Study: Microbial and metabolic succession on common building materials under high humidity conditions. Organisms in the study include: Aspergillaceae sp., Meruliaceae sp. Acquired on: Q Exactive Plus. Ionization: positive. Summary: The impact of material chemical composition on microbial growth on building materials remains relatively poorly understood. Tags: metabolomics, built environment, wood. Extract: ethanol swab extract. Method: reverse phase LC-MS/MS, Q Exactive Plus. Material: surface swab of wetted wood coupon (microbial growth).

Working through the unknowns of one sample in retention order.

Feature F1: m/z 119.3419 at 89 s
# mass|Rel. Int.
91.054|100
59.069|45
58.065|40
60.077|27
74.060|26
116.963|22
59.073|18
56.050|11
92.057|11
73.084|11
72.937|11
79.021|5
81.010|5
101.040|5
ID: No confident formula. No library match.

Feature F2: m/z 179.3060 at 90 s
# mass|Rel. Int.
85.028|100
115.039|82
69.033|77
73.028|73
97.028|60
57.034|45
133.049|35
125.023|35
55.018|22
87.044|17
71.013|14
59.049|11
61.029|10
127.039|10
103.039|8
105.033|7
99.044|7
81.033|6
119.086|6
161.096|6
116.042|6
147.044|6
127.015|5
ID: No confident formula. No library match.

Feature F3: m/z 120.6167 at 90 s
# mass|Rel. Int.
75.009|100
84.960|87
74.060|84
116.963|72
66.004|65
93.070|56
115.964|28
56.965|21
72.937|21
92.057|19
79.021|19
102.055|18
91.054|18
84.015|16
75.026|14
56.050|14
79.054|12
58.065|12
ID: No confident formula. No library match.
